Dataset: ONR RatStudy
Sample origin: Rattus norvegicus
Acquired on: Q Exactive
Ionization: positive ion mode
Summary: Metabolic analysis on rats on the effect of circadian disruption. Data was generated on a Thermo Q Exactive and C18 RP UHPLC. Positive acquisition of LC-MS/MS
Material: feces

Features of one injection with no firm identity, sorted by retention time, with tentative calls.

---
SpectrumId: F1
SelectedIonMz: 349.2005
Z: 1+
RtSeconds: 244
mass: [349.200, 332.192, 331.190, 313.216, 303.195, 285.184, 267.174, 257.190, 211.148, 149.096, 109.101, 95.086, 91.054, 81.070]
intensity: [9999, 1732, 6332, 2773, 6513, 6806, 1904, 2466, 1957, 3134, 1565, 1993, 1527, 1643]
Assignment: Tentatively Gibberellin A14, C=C1CC23CC1CCC2C1(C)CCC(O)C(C)(C(=O)O)C1C3C(=O)O (C20H28O5, [M+H]+).
Peak formulas, by exact mass: 81.070 C6H9+; 91.054 C7H7+; 95.086 C7H11+; 109.101 C8H13+; 149.096 C10H13O+; 211.148 C16H19+ (C4H10O5 lost); 257.190 C18H25O+ (C2H4O4 lost); 267.174 C19H23O+ (CH6O4 lost); 285.184 C19H25O2+ (CH2O2 + H2O lost); 303.195 C19H27O3+ (CH2O2 lost); 331.190 C20H27O4+ (H2O lost); 349.200 C20H29O5+ precursor
Chance of each structure for C20H28O5 [M+H]+: Gibberellin A14, C=C1CC23CC1CCC2C1(C)CCC(O)C(C)(C(=O)O)C1C3C(=O)O (0.54); Gibberellin A53, C=C1CC23CC1(O)CCC2C1(C)CCCC(C)(C(=O)O)C1C3C(=O)O (0.17); C=C1CC23CC1CCC2C1(CO)CCCC(C)(C(=O)O)C1C3C(=O)O (0.10); Gibberellin A112, C=C1CC23CC1C(O)CC2C1(C)CCCC(C)(C(=O)O)C1C3C(=O)O (0.05); other (0.14)

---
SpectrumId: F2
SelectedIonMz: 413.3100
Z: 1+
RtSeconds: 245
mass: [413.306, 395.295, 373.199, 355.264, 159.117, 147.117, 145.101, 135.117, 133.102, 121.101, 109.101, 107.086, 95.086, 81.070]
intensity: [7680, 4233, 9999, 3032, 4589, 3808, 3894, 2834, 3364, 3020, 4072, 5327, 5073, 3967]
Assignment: Small ions: 159.117 C12H15+, 147.117 C11H15+, 145.101 C11H13+, 135.117 C10H15+, 133.102 C10H13+, 121.101 C9H13+, 109.101 C8H13+, 107.086 C8H11+, 95.086 C7H11+, 81.070 C6H9+.

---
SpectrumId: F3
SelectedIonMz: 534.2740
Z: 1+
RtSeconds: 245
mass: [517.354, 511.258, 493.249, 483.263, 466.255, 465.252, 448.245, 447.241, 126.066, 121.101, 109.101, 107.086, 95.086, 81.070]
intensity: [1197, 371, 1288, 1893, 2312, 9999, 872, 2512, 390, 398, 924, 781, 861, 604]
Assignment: Small ions: 109.101 C8H13+, 107.086 C8H11+, 95.086 C7H11+, 81.070 C6H9+.

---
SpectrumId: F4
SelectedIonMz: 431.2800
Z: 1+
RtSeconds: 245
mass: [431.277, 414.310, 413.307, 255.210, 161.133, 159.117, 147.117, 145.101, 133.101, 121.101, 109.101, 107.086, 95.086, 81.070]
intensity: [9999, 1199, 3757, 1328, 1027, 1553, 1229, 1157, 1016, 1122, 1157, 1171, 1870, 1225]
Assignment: Ion C24H40NaO5+, likely [M+Na]+ of C24H40O5; structure open.
Peak formulas, by exact mass: 81.070 C6H9+; 95.086 C7H11+; 107.086 C8H11+; 109.101 C8H13+; 121.101 C9H13+; 133.101 C10H13+; 145.101 C11H13+; 147.117 C11H15+; 159.117 C12H15+; 161.133 C12H17+; 255.210 C19H27+ (C5H13NaO5 lost); 431.277 C24H40NaO5+ precursor
Chance of each structure for C24H40O5 [M+Na]+: cholic acid, CC(CCC(=O)O)C1CCC2C3C(O)CC4CC(O)CCC4(C)C3CC(O)C12C (0.22); CC(C(=O)OCCO)C1CCC2C3C(O)CC4CC(O)CCC4(C)C3CCC12C (0.05); 3alpha,11beta,12beta-Trihydroxy-5beta-cholan-24-oic Acid, CC(CCC(=O)O)C1CCC2C3CCC4CC(O)CCC4(C)C3C(O)C(O)C12C (0.04); 6a,12a-Dihydroxylithocholic acid, CC(CCC(=O)O)C1CCC2C3CC(O)C4CC(O)CCC4(C)C3CC(O)C12C (0.04); 1,3,12-Trihydroxycholan-24-oic acid, CC(CCC(=O)O)C1CCC2C3CCC4CC(O)CC(O)C4(C)C3CC(O)C12C (0.03); other (0.62)

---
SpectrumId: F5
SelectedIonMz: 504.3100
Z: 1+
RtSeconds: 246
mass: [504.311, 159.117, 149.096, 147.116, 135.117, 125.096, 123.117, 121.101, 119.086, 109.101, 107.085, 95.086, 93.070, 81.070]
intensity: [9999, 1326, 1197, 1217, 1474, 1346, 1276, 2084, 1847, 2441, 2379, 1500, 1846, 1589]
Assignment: Small ions: 159.117 C12H15+, 135.117 C10H15+, 123.117 C9H15+, 121.101 C9H13+, 119.086 C9H11+, 109.101 C8H13+, 107.085 C8H11+, 95.086 C7H11+, 93.070 C7H9+, 81.070 C6H9+. Tentative formulas, best first: C32H42NO4+, score 0.33; C25H47NO7P+, score 0.18.

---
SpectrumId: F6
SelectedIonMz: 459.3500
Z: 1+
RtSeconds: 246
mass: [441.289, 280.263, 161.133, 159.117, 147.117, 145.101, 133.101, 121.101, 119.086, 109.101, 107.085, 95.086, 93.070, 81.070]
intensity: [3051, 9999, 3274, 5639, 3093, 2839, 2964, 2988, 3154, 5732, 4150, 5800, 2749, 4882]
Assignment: Ion formula C29H47O4+; adduct and structure open.
Peak formulas, by exact mass: 81.070 C6H9+; 93.070 C7H9+; 95.086 C7H11+; 107.085 C8H11+; 109.101 C8H13+; 119.086 C9H11+; 121.101 C9H13+; 133.101 C10H13+; 145.101 C11H13+; 147.117 C11H15+; 159.117 C12H15+; 161.133 C12H17+

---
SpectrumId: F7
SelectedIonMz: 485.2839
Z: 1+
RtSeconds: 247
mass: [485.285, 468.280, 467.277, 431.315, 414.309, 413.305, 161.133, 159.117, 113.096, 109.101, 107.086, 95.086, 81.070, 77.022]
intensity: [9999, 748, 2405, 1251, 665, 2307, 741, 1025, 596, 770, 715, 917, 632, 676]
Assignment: Small ions: 161.133 C12H17+, 159.117 C12H15+, 109.101 C8H13+, 107.086 C8H11+, 95.086 C7H11+, 81.070 C6H9+, 77.022 C2H5O3+.

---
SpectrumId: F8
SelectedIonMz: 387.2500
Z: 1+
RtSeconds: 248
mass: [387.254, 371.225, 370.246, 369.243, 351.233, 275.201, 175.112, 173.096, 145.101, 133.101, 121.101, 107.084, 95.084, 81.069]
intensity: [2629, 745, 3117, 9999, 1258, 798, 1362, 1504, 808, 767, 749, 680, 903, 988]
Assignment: Ion C24H35O4+, likely [M+H]+ of C24H34O4; structure open.
Peak formulas, by exact mass: 121.101 C9H13+; 133.101 C10H13+; 145.101 C11H13+; 173.096 C12H13O+; 175.112 C12H15O+; 275.201 C18H27O2+ (C6H8O2 lost); 351.233 C24H31O2+ (2 H2O lost); 369.243 C24H33O3+ (H2O lost); 387.254 C24H35O4+ precursor

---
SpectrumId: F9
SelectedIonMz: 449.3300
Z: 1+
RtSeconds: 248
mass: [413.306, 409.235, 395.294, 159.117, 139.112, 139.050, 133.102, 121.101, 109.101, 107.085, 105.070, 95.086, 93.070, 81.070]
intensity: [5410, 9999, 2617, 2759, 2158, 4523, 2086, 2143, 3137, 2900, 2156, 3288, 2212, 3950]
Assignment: Small ions: 159.117 C12H15+, 139.050 C6H7N2O2+, 133.102 C10H13+, 121.101 C9H13+, 109.101 C8H13+, 107.085 C8H11+, 105.070 C8H9+, 95.086 C7H11+, 93.070 C7H9+, 81.070 C6H9+.

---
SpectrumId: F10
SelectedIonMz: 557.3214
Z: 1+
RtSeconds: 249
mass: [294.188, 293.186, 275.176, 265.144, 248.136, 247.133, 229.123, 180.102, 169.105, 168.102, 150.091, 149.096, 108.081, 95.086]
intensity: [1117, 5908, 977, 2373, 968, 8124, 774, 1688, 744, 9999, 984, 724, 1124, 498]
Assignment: Small ions: 108.081 C7H10N+. Tentative formulas, best first: C31H45N2O7+, score 0.16.

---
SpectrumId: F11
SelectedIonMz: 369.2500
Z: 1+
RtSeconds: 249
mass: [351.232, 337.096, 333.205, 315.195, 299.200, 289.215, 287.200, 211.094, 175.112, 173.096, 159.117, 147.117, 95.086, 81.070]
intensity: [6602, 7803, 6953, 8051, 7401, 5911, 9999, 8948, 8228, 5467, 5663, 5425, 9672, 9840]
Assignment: Small ions: 159.117 C12H15+, 147.117 C11H15+, 95.086 C7H11+, 81.070 C6H9+. Tentative formulas, best first: C18H33N4O4+, score 0.12.

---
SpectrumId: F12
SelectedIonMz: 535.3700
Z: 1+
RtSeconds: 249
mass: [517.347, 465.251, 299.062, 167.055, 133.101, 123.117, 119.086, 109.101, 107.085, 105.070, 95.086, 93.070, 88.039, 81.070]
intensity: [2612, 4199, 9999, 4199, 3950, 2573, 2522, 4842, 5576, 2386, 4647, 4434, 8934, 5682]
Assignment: Small ions: 133.101 C10H13+, 123.117 C9H15+, 119.086 C9H11+, 109.101 C8H13+, 107.085 C8H11+, 105.070 C8H9+, 95.086 C7H11+, 93.070 C7H9+, 88.039 C3H6NO2+, 81.070 C6H9+.

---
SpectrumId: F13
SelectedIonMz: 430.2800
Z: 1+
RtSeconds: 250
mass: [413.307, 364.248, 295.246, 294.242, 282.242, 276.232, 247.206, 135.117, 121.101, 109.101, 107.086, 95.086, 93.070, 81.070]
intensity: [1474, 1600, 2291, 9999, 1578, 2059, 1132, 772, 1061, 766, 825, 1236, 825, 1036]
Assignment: Ion formula probably C22H40NO7+.
Peak formulas, by exact mass: 81.070 C6H9+; 93.070 C7H9+; 95.086 C7H11+; 107.086 C8H11+; 109.101 C8H13+; 121.101 C9H13+; 135.117 C10H15+; 247.206 C17H27O+ (C5H13NO6 lost); 276.232 C18H30NO+ (C4H10O6 lost); 282.242 C17H32NO2+ (C5H8O5 lost); 294.242 C18H32NO2+ (C4H8O5 lost); 364.248 C21H34NO4+ (CH6O3 lost)

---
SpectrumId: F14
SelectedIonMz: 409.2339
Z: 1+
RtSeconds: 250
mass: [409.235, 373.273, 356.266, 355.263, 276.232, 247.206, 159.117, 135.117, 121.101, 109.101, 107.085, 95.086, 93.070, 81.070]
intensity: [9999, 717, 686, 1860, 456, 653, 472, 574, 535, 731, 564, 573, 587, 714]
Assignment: Ion formula probably C24H34NaO4+.
Peak formulas, by exact mass: 81.070 C6H9+; 93.070 C7H9+; 95.086 C7H11+; 107.085 C8H11+; 109.101 C8H13+; 121.101 C9H13+; 135.117 C10H15+; 159.117 C12H15+; 247.206 C17H27O+ (C7H7NaO3 lost); 409.235 C24H34NaO4+ precursor

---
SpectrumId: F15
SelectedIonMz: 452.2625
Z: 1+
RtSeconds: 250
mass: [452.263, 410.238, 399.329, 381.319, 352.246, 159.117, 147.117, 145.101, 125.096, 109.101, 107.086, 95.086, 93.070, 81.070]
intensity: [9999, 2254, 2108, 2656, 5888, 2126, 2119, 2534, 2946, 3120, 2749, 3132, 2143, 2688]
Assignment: Ion formula probably C22H39NNaO7+. This ion alone may not settle the call.
Peak formulas, by exact mass: 81.070 C6H9+; 93.070 C7H9+; 95.086 C7H11+; 107.086 C8H11+; 109.101 C8H13+; 125.096 C8H13O+; 145.101 C11H13+; 147.117 C11H15+; 159.117 C12H15+; 352.246 C18H35NNaO4+ (C4H4O3 lost); 452.263 C22H39NNaO7+ precursor

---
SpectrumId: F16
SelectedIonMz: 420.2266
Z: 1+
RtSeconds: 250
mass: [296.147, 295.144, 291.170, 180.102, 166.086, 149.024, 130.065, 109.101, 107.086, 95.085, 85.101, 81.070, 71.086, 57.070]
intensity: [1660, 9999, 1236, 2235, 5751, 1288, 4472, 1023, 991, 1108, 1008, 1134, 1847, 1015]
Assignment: Ion C25H30N3O3+, likely [M+H]+ of C25H29N3O3; structure open.
Peak formulas, by exact mass: 57.070 C4H9+; 71.086 C5H11+; 81.070 C6H9+; 85.101 C6H13+; 95.085 C7H11+; 107.086 C8H11+; 109.101 C8H13+; 130.065 C9H8N+; 149.024 C8H5O3+; 166.086 C9H12NO2+; 180.102 C10H14NO2+; 291.170 C16H23N2O3+ (C9H7N lost); 295.144 C18H19N2O2+ (C7H11NO lost)

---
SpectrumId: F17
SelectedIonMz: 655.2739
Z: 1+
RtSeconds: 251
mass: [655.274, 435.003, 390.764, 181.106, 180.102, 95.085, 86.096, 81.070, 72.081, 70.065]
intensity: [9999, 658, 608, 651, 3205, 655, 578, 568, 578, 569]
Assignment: Small ions: 95.085 C7H11+, 86.096 C5H12N+, 81.070 C6H9+, 72.081 C4H10N+, 70.065 C4H8N+. Possible markers: 86.096 (leucine or isoleucine immonium), 70.065 (proline immonium).

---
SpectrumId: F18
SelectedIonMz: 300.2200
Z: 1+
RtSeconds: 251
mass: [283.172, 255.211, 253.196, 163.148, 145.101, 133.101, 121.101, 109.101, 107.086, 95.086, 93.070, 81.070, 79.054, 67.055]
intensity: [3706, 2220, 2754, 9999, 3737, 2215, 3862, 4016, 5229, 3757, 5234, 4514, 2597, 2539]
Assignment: Small ions: 163.148 C12H19+, 121.101 C9H13+, 109.101 C8H13+, 107.086 C8H11+, 95.086 C7H11+, 93.070 C7H9+, 81.070 C6H9+, 79.054 C6H7+, 67.055 C5H7+.

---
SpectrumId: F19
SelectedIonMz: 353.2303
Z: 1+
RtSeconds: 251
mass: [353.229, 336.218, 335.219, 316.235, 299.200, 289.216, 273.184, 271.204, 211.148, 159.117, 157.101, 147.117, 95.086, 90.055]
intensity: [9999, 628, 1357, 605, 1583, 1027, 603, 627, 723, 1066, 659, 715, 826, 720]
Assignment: Precursor loses H2O to 335.219, 3 H2O to 299.200, CH2O2 + H2O to 289.216. Small ions: 159.117 C12H15+, 157.101 C12H13+, 147.117 C11H15+, 95.086 C7H11+, 90.055 C3H8NO2+.

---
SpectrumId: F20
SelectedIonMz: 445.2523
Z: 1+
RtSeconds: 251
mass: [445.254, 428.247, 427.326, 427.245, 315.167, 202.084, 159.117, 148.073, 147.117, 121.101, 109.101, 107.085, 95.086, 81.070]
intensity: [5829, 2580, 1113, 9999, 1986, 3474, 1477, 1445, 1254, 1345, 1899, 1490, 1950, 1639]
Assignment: Small ions: 159.117 C12H15+, 147.117 C11H15+, 121.101 C9H13+, 109.101 C8H13+, 107.085 C8H11+, 95.086 C7H11+, 81.070 C6H9+. Tentative formulas, best first: C21H37N2O8+, score 0.30.

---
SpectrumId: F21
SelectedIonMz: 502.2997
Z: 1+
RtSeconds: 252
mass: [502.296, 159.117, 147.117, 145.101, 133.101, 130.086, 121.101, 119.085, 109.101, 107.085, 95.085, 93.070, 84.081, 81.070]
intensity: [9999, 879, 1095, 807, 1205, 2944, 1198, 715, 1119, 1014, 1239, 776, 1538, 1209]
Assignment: Ion C27H45NNaO4S+, likely [M+Na]+ of C27H45NO4S; structure open. This ion alone may not settle the call.
Peak formulas, by exact mass: 81.070 C6H9+; 84.081 C5H10N+; 93.070 C7H9+; 95.085 C7H11+; 107.085 C8H11+; 109.101 C8H13+; 119.085 C9H11+; 121.101 C9H13+; 130.086 C6H12NO2+; 133.101 C10H13+; 145.101 C11H13+; 147.117 C11H15+; 159.117 C12H15+; 502.296 C27H45NNaO4S+ precursor

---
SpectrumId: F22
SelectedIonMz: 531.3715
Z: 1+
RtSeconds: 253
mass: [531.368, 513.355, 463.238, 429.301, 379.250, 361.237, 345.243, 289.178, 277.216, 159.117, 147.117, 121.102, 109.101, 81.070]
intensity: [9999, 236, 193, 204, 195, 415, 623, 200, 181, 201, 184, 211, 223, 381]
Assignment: Ion formula probably C32H51O6+. A better scan would help confirm this.
Peak formulas, by exact mass: 81.070 C6H9+; 109.101 C8H13+; 121.102 C9H13+; 147.117 C11H15+; 159.117 C12H15+; 277.216 C18H29O2+; 345.243 C22H33O3+ (C10H18O3 lost); 361.237 C22H33O4+ (C10H18O2 lost); 379.250 C22H35O5+ (C10H16O lost); 429.301 C27H41O4+ (C5H10O2 lost); 513.355 C32H49O5+ (H2O lost); 531.368 C32H51O6+ precursor

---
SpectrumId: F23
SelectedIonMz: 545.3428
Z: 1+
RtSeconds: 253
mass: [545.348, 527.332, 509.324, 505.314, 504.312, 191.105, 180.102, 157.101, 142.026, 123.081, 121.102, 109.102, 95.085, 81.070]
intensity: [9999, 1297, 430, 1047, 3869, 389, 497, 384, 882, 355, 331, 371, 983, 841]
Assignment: Precursor loses H2O to 527.332, 2 H2O to 509.324. Small ions: 157.101 C12H13+, 121.102 C9H13+, 109.102 C8H13+, 95.085 C7H11+, 81.070 C6H9+.

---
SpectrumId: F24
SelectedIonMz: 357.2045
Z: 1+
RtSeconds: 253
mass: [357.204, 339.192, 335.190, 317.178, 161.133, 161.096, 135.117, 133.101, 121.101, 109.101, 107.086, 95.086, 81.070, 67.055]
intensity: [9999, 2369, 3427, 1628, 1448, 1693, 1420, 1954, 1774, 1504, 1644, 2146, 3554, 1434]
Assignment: Ion C20H30NaO4+, likely [M+Na]+ of C20H30O4; structure open.
Peak formulas, by exact mass: 67.055 C5H7+; 81.070 C6H9+; 95.086 C7H11+; 107.086 C8H11+; 109.101 C8H13+; 121.101 C9H13+; 133.101 C10H13+; 135.117 C10H15+; 161.096 C11H13O+ (C9H17NaO3 lost); 161.133 C12H17+ (C8H13NaO4 lost); 339.192 C20H28NaO3+ (H2O lost); 357.204 C20H30NaO4+ precursor

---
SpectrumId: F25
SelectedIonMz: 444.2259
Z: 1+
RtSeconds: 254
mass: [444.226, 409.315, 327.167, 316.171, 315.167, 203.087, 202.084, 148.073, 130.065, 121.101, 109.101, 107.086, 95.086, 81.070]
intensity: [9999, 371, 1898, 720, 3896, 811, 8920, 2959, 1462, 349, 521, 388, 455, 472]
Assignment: Ion formula probably C25H31N3NaO3+. A better scan would help confirm this.
Peak formulas, by exact mass: 81.070 C6H9+; 95.086 C7H11+; 107.086 C8H11+; 109.101 C8H13+; 130.065 C9H8N+; 148.073 C7H11NNaO+; 202.084 C10H13NNaO2+; 315.167 C16H24N2NaO3+ (C9H7N lost); 327.167 C17H24N2NaO3+ (C8H7N lost); 444.226 C25H31N3NaO3+ precursor

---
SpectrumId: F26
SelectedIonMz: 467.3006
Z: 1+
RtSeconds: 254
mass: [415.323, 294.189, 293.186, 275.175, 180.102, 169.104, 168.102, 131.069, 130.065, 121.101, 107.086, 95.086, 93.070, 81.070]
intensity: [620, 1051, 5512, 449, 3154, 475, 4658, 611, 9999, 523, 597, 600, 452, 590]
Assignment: Small ions: 130.065 C9H8N+, 121.101 C9H13+, 107.086 C8H11+, 95.086 C7H11+, 81.070 C6H9+. Possible markers: 130.065 (indole methylene).

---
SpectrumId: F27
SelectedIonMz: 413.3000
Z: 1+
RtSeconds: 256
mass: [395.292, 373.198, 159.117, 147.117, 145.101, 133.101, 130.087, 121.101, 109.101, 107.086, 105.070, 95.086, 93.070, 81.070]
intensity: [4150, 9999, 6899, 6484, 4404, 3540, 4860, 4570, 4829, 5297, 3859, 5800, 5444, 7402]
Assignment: Small ions: 159.117 C12H15+, 147.117 C11H15+, 145.101 C11H13+, 133.101 C10H13+, 130.087 C6H12NO2+, 121.101 C9H13+, 109.101 C8H13+, 107.086 C8H11+, 105.070 C8H9+, 95.086 C7H11+, 93.070 C7H9+, 81.070 C6H9+.

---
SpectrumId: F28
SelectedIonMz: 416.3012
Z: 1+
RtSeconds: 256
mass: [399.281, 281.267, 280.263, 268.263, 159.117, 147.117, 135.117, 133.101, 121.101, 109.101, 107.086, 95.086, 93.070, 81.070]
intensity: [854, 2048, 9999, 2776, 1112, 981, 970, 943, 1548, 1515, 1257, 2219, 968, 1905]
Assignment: Tentative formulas, best first: C22H42NO6+, score 0.90. Top candidate: [M+H]+ of C22H41NO6. If C22H42NO6+: fragments: 280.263 C18H34NO+, 268.263 C17H34NO+, 159.117 C12H15+, 147.117 C11H15+, 135.117 C10H15+, 133.101 C10H13+, 121.101 C9H13+, 109.101 C8H13+, 107.086 C8H11+, 95.086 C7H11+, 93.070 C7H9+, 81.070 C6H9+.

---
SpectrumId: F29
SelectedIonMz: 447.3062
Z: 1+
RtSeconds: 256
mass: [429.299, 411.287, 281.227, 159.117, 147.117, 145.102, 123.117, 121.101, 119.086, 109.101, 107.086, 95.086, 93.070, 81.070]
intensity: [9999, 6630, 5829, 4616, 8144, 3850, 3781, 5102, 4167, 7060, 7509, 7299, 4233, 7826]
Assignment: Tentative formulas, best first: C22H43N2O7+, score 0.81. Top candidate: [M+H]+ of C22H42N2O7. If C22H43N2O7+: peaks explained: 429.299 C22H41N2O6+, 411.287 C22H39N2O5+, 281.227 C21H29+, 159.117 C12H15+, 147.117 C11H15+, 145.102 C11H13+, 123.117 C9H15+, 121.101 C9H13+, 119.086 C9H11+, 109.101 C8H13+, 107.086 C8H11+, 95.086 C7H11+, 93.070 C7H9+, 81.070 C6H9+.
